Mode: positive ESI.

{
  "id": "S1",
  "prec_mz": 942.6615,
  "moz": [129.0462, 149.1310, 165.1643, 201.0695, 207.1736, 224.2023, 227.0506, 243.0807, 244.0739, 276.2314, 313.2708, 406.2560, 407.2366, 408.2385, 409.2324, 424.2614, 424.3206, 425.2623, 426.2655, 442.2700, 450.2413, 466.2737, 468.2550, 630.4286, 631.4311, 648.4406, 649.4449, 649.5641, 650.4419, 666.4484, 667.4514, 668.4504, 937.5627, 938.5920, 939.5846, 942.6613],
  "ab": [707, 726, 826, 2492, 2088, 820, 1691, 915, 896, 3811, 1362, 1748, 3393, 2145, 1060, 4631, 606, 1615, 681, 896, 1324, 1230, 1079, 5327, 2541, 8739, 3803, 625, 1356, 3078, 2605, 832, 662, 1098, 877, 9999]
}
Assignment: Small ions: 165.1643 C12H21+. Retention time: 10.4 min.

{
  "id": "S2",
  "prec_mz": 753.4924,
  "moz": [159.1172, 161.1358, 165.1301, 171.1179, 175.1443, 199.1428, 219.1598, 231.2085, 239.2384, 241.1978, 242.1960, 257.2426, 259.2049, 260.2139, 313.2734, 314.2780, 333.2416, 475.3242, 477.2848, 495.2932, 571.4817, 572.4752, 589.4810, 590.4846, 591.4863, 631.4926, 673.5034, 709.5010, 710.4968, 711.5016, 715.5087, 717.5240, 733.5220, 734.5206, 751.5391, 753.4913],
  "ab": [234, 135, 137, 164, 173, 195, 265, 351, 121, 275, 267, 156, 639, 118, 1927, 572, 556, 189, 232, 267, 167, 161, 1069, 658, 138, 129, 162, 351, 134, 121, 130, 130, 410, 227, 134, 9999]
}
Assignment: Mass differences fit CO2 to 709.5010. Best ion formula, uncertain: C38H74O12P+. Retention time: 10.3 min.

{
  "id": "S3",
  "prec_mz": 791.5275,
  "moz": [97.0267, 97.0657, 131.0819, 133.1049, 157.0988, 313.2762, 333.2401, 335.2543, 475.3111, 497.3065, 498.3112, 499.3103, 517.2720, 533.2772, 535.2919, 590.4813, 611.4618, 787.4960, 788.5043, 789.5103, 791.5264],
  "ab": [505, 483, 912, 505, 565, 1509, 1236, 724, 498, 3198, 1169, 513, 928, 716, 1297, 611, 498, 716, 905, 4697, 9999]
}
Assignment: Mass differences fit C6H12O6 to 611.4618. Small ions: 97.0657 C6H9O+. Retention time: 10.3 min.

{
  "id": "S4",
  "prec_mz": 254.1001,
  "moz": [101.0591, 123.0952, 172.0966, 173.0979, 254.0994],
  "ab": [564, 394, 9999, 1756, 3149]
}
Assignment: Assigned ions: 172.0966 C8H14NO3+, 101.0591 C5H9O2+. C10H17NNaO5+; most likely C10H17NO5 as [M+Na]+. No structure assigned. Class: Carboxylic acids and derivatives. Retention time: 11.3 min.
Candidates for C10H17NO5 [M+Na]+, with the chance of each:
- 2-[acetyl(2-acetyloxyethyl)amino]ethyl acetate, CC(=O)OCCN(CCOC(C)=O)C(C)=O 0.42
- (2-acetamido-3-acetyloxybutyl) acetate, CC(=O)NC(COC(C)=O)C(C)OC(C)=O 0.04
- CC(=O)OCC(COC(C)=O)N(C)C(C)=O (in silico) 0.03
- not listed 0.51

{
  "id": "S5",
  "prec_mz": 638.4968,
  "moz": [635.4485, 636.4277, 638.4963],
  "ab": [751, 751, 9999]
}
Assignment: The ion is C35H69NNaO7+. This ion alone may not settle the call. Retention time: 10.3 min.

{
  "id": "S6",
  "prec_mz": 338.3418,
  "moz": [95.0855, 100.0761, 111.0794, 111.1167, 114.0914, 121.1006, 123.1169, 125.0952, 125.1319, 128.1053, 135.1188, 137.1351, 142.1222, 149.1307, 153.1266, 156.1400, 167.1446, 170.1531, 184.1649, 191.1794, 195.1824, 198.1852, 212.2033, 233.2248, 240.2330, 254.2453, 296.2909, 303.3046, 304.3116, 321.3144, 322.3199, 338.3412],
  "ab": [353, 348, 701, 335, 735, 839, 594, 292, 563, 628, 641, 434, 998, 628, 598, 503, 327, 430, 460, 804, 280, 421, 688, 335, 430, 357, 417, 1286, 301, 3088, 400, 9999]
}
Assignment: Mass differences fit NH3 to 321.3144, H2O + NH3 to 303.3046. Fragment formulas: 321.3144 C22H41O+, 303.3046 C22H39+, 142.1222 C8H16NO+. Tentatively the lipid FA 22:1 amide (C22H43NO, [M+H]+). Retention time: 10.1 min.

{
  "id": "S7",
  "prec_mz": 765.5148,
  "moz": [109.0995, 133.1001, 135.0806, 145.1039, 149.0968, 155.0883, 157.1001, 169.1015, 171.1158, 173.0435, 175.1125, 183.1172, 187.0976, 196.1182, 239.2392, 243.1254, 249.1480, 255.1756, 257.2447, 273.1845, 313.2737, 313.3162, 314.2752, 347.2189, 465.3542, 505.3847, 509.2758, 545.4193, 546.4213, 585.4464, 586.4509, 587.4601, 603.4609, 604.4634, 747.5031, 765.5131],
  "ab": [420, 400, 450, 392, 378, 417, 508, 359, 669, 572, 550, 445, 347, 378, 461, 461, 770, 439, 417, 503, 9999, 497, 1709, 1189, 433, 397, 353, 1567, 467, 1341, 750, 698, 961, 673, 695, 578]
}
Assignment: Best ion formula, uncertain: C43H73O11+. Retention time: 9.7 min.

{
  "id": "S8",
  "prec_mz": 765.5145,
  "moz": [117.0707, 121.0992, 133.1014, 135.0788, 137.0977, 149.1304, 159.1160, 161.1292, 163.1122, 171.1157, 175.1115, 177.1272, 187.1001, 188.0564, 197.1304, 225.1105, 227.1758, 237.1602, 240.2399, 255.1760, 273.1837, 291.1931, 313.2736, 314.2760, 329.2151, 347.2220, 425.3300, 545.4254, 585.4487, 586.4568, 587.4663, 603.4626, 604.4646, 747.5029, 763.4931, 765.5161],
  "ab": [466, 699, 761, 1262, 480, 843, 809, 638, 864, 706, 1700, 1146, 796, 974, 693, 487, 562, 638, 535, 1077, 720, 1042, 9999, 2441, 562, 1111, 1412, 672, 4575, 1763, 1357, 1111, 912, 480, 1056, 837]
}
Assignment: Mass differences fit C6H10O5 to 603.4626, C6H12O6 to 585.4487. Best ion formula, uncertain: C43H73O11+. Retention time: 9.9 min.

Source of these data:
Organism: Cyanobacteria
Instrument: maXis
Dataset: Cyanobacteria Plate 32 33 34
Tags: cyanobacterial extracts
